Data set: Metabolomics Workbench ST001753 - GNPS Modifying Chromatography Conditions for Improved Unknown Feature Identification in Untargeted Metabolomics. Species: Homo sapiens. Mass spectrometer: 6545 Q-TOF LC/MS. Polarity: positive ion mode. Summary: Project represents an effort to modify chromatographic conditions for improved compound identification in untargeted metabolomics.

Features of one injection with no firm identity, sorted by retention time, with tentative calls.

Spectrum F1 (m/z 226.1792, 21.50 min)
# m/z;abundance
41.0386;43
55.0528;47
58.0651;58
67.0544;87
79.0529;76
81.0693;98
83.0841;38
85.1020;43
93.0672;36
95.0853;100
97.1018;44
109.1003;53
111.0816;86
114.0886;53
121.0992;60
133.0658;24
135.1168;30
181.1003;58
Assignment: Ion C13H24NO2+, likely [M+H]+ of C13H23NO2; structure open. Confidence 0.71.
Structure candidates for C13H23NO2 [M+H]+, most likely first: N-(2-methylprop-2-enoyl)nonanamide, C=C(C)C(=O)NC(=O)CCCCCCCC, p=0.10; something else, p=0.90
Peaks: 41.0386 = C3H5+; 58.0651 = C3H8N+; 67.0544 = C5H7+; 81.0693 = C6H9+; 85.1020 = C6H13+; 95.0853 = C7H11+; 97.1018 = C7H13+; 109.1003 = C8H13+; 135.1168 = C10H15+ loss of C3H9NO2

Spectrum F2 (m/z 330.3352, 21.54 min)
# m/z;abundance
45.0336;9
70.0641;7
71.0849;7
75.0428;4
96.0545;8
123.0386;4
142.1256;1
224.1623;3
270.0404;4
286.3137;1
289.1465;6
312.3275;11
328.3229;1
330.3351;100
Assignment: Best ion formula, uncertain: C20H44NO2+. Confidence 0.75.
Peaks: 45.0336 = C2H5O+; 71.0849 = C5H11+; 312.3275 = C20H42NO+ loss of H2O; 330.3351 = C20H44NO2+ precursor

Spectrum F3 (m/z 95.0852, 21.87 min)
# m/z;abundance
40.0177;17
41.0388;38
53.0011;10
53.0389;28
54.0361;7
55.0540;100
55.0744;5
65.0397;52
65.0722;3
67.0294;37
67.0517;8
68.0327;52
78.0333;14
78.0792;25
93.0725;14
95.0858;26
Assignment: Best ion formula, uncertain: C7H11+. May be an in-source fragment. Confidence 0.69.
Peaks: 41.0388 = C3H5+ loss of C4H6; 53.0389 = C4H5+ loss of C3H6; 55.0540 = C4H7+ loss of C3H4; 65.0397 = C5H5+ loss of C2H6; 95.0858 = C7H11+ precursor

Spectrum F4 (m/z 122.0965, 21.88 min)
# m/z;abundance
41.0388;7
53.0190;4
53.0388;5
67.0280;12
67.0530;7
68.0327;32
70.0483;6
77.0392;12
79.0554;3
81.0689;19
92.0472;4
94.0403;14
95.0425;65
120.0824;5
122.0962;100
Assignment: Ion formula C8H12N+; adduct and structure open.

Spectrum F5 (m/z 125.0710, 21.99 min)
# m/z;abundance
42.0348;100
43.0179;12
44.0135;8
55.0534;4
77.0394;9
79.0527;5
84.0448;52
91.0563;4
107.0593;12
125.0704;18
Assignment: Best ion formula, uncertain: C6H9N2O+. The call may need more than this one scan. Confidence 0.70.
Peaks: 42.0348 = C2H4N+ loss of C4H5NO; 43.0179 = C2H3O+ loss of C4H6N2; 44.0135 = CH2NO+ loss of C5H7N; 84.0448 = C4H6NO+ loss of C2H3N; 107.0593 = C6H7N2+ loss of H2O; 125.0704 = C6H9N2O+ precursor
